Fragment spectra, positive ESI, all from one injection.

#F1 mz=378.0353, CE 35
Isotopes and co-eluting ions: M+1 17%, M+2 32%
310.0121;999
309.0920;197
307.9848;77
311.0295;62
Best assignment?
Reads as inorganic or metal-containing ion. This scan alone may not settle the call. Estimated probability 0.78. tR 25.9 min.

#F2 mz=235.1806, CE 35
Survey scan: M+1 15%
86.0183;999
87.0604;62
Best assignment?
Ion formula probably C14H23N2O+. Much of the strong signal is not assigned to this ion. tR 25.9 min.

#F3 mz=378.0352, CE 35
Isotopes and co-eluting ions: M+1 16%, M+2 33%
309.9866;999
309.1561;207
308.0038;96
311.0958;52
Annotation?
Reads as inorganic or metal-containing ion. This scan alone may not settle the call. Estimated probability 0.78. tR 25.9 min.

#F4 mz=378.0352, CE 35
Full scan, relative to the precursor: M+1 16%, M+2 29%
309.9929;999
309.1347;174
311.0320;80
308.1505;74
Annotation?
Reads as inorganic or metal-containing ion. This scan alone may not settle the call. Estimated probability 0.78. tR 26.0 min.

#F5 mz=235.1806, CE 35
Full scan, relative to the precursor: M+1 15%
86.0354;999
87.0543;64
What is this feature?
Ion formula probably C14H23N2O+. This scan alone may not settle the call. Much of the strong signal is not assigned to this ion. tR 26.0 min.

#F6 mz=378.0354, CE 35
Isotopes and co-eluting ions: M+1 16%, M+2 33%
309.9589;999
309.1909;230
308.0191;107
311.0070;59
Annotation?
Reads as inorganic or metal-containing ion. This scan alone may not settle the call. Estimated probability 0.78. tR 26.0 min.

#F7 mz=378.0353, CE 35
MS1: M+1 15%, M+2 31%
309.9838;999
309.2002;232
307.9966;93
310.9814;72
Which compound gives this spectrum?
Reads as inorganic or metal-containing ion. Estimated probability 0.65. tR 26.0 min.

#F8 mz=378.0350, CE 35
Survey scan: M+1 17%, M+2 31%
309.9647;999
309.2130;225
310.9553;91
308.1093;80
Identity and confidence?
Reads as inorganic or metal-containing ion. This scan alone may not settle the call. Estimated probability 0.78. tR 26.0 min.

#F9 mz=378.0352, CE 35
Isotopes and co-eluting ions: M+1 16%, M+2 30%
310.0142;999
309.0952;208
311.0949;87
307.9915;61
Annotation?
Reads as inorganic or metal-containing ion. This scan alone may not settle the call. Estimated probability 0.78. tR 26.1 min.

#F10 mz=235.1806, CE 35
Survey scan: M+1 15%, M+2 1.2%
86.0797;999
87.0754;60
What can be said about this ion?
Ion formula probably C14H23N2O+. This scan alone may not settle the call. Much of the strong signal is not assigned to this ion. tR 26.1 min.

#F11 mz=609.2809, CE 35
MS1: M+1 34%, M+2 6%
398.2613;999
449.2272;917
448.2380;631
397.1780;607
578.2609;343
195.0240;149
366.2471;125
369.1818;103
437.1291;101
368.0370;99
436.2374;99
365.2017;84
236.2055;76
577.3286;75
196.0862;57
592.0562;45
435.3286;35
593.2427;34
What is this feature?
[M+H]+ of C33H40N2O9; probably Reserpine, COC(=O)C1C2CC3c4[nH]c5cc(OC)ccc5c4CCN3CC2CC(OC(=O)c2cc(OC)c(OC)c(OC)c2)C1OC or a near isomer. This scan alone may not settle the call. Estimated probability 0.71. tR 26.1 min.
Assigned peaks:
  365.2017 C26H25N2+
  368.0370 C18H10NO8+
  449.2272 C23H33N2O7+
Ranked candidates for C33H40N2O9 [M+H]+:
  Reserpine, COC(=O)C1C2CC3c4[nH]c5cc(OC)ccc5c4CCN3CC2CC(OC(=O)c2cc(OC)c(OC)c(OC)c2)C1OC 23%
  Methoserpidine, COC(=O)C1C2CC3c4[nH]c5ccc(OC)cc5c4CCN3CC2CC(OC(=O)c2cc(OC)c(OC)c(OC)c2)C1OC 8%
  other 69%

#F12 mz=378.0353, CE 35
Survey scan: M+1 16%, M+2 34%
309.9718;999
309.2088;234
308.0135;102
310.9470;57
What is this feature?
Reads as inorganic or metal-containing ion. Estimated probability 0.80. tR 26.1 min.

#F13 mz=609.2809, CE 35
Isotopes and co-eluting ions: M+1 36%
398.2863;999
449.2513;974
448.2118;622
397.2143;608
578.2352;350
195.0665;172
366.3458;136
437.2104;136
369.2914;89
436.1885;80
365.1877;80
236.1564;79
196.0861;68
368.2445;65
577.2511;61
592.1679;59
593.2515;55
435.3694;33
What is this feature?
[M+H]+ of C33H40N2O9; probably Reserpine, COC(=O)C1C2CC3c4[nH]c5cc(OC)ccc5c4CCN3CC2CC(OC(=O)c2cc(OC)c(OC)c(OC)c2)C1OC or a near isomer. Estimated probability 0.77. tR 26.1 min.
Assigned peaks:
  195.0665 C10H11O4+
  368.2445 C20H34NO5+
  398.2863 C29H36N+
  448.2118 C27H30NO5+
  577.2511 C32H37N2O8+ (loss of CH4O)
  578.2352 C32H36NO9+ (loss of CH5N)
  593.2515 C32H37N2O9+ (loss of CH4)
Ranked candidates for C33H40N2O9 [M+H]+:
  Reserpine, COC(=O)C1C2CC3c4[nH]c5cc(OC)ccc5c4CCN3CC2CC(OC(=O)c2cc(OC)c(OC)c(OC)c2)C1OC 32%
  Methoserpidine, COC(=O)C1C2CC3c4[nH]c5ccc(OC)cc5c4CCN3CC2CC(OC(=O)c2cc(OC)c(OC)c(OC)c2)C1OC 11%
  COC(=O)C1=C(OC)C(OC(=O)c2cc(OC)c(OC)c(OC)c2)CC2CN3CCC4c5ccc(OC)cc5NC4C3CC12 3%
  other 54%

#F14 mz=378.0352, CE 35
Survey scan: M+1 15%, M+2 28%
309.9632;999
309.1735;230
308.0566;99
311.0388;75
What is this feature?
Reads as inorganic or metal-containing ion. This scan alone may not settle the call. Estimated probability 0.78. tR 26.1 min.

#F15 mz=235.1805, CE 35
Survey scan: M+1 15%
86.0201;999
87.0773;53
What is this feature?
Ion formula probably C14H23N2O+. This scan alone may not settle the call. Much of the strong signal is not assigned to this ion. tR 26.1 min.

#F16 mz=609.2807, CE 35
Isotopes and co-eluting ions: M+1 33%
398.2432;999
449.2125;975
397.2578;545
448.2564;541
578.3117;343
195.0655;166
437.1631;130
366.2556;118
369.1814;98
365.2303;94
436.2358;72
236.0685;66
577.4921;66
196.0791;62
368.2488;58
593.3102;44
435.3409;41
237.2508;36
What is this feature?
[M+H]+ of C33H40N2O9; best candidate, uncertain: Reserpine, COC(=O)C1C2CC3c4[nH]c5cc(OC)ccc5c4CCN3CC2CC(OC(=O)c2cc(OC)c(OC)c(OC)c2)C1OC. This scan alone may not settle the call. Estimated probability 0.58. tR 26.2 min.
Assigned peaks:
  195.0655 C10H11O4+
  437.1631 C25H25O7+
  449.2125 C31H29O3+
Ranked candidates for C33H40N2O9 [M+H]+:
  Reserpine, COC(=O)C1C2CC3c4[nH]c5cc(OC)ccc5c4CCN3CC2CC(OC(=O)c2cc(OC)c(OC)c(OC)c2)C1OC 58%
  Methoserpidine, COC(=O)C1C2CC3c4[nH]c5ccc(OC)cc5c4CCN3CC2CC(OC(=O)c2cc(OC)c(OC)c(OC)c2)C1OC 11%
  other 31%

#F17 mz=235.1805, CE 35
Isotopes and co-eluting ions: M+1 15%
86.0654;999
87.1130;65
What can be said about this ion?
Ion formula probably C14H23N2O+. This scan alone may not settle the call. Much of the strong signal is not assigned to this ion. tR 26.2 min.

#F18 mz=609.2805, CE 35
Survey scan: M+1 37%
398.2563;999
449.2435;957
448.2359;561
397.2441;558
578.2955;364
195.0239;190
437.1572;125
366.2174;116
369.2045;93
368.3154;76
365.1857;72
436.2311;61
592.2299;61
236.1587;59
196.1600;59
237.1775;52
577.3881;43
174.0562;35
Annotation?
[M+H]+ of C33H40N2O9; best candidate, uncertain: Reserpine, COC(=O)C1C2CC3c4[nH]c5cc(OC)ccc5c4CCN3CC2CC(OC(=O)c2cc(OC)c(OC)c(OC)c2)C1OC. This scan alone may not settle the call. Estimated probability 0.58. tR 26.2 min.
Assigned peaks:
  365.1857 C22H25N2O3+
Ranked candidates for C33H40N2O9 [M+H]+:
  Reserpine, COC(=O)C1C2CC3c4[nH]c5cc(OC)ccc5c4CCN3CC2CC(OC(=O)c2cc(OC)c(OC)c(OC)c2)C1OC 58%
  Methoserpidine, COC(=O)C1C2CC3c4[nH]c5ccc(OC)cc5c4CCN3CC2CC(OC(=O)c2cc(OC)c(OC)c(OC)c2)C1OC 11%
  other 31%

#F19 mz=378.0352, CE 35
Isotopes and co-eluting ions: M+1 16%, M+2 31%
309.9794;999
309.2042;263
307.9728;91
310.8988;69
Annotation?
Reads as inorganic or metal-containing ion. Estimated probability 0.65. tR 26.2 min.

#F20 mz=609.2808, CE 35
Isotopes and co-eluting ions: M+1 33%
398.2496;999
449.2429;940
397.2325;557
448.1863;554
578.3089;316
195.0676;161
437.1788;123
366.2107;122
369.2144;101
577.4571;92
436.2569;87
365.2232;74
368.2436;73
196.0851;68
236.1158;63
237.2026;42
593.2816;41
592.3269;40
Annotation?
[M+H]+ of C33H40N2O9; best candidate, uncertain: Reserpine, COC(=O)C1C2CC3c4[nH]c5cc(OC)ccc5c4CCN3CC2CC(OC(=O)c2cc(OC)c(OC)c(OC)c2)C1OC. This scan alone may not settle the call. Estimated probability 0.58. tR 26.2 min.
Assigned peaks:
  366.2107 C16H32NO8+
  368.2436 C20H34NO5+
  397.2325 C20H33N2O6+
  398.2496 C28H32NO+
  437.1788 C22H29O9+
  449.2429 C27H33N2O4+
Ranked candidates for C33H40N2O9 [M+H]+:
  Reserpine, COC(=O)C1C2CC3c4[nH]c5cc(OC)ccc5c4CCN3CC2CC(OC(=O)c2cc(OC)c(OC)c(OC)c2)C1OC 58%
  Methoserpidine, COC(=O)C1C2CC3c4[nH]c5ccc(OC)cc5c4CCN3CC2CC(OC(=O)c2cc(OC)c(OC)c(OC)c2)C1OC 11%
  other 31%

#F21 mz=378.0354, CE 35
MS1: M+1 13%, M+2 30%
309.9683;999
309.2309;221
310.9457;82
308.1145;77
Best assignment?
Reads as inorganic or metal-containing ion. Estimated probability 0.65. tR 26.2 min.

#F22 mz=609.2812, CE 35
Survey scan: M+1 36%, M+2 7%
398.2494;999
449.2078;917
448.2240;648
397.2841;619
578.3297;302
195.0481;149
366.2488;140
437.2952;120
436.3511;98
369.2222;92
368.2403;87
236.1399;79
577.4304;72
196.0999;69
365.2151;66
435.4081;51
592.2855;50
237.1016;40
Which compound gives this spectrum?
[M+H]+ of C33H40N2O9; best candidate, uncertain: Reserpine, COC(=O)C1C2CC3c4[nH]c5cc(OC)ccc5c4CCN3CC2CC(OC(=O)c2cc(OC)c(OC)c(OC)c2)C1OC. This scan alone may not settle the call. Estimated probability 0.58. tR 26.2 min.
Assigned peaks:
  195.0481 C6H11O7+
  237.1016 C15H13N2O+
  365.2151 C17H33O8+
  397.2841 C25H37N2O2+
  398.2494 C28H32NO+
Ranked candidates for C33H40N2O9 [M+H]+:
  Reserpine, COC(=O)C1C2CC3c4[nH]c5cc(OC)ccc5c4CCN3CC2CC(OC(=O)c2cc(OC)c(OC)c(OC)c2)C1OC 58%
  Methoserpidine, COC(=O)C1C2CC3c4[nH]c5ccc(OC)cc5c4CCN3CC2CC(OC(=O)c2cc(OC)c(OC)c(OC)c2)C1OC 11%
  other 31%

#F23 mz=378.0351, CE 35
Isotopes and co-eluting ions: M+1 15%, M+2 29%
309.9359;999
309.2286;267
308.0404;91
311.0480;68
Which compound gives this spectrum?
Reads as inorganic or metal-containing ion. This scan alone may not settle the call. Estimated probability 0.78. tR 26.3 min.

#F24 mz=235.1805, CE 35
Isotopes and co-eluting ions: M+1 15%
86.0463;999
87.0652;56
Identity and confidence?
Ion formula probably C14H23N2O+. Estimated probability 0.66. tR 26.3 min.

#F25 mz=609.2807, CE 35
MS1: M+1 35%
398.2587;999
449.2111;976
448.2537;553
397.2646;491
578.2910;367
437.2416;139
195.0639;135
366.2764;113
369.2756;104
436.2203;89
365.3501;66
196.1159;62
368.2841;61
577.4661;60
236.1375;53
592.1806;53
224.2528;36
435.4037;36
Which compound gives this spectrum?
[M+H]+ of C33H40N2O9; best candidate, uncertain: Reserpine, COC(=O)C1C2CC3c4[nH]c5cc(OC)ccc5c4CCN3CC2CC(OC(=O)c2cc(OC)c(OC)c(OC)c2)C1OC. This scan alone may not settle the call. Estimated probability 0.52. tR 26.3 min.
Assigned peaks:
  195.0639 C10H11O4+
  397.2646 C28H33N2+
  437.2416 C26H33N2O4+
Ranked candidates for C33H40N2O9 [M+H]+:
  Reserpine, COC(=O)C1C2CC3c4[nH]c5cc(OC)ccc5c4CCN3CC2CC(OC(=O)c2cc(OC)c(OC)c(OC)c2)C1OC 52%
  Methoserpidine, COC(=O)C1C2CC3c4[nH]c5ccc(OC)cc5c4CCN3CC2CC(OC(=O)c2cc(OC)c(OC)c(OC)c2)C1OC 5%
  other 43%

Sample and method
Listed for the study as a whole: Jatropha curcas, blank sample
Mass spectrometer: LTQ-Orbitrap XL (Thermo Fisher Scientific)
Sample: dev stage: stage 4; organism: Jatropha curcas; isolate: KDRI2022_SE15_JC0004
Dataset: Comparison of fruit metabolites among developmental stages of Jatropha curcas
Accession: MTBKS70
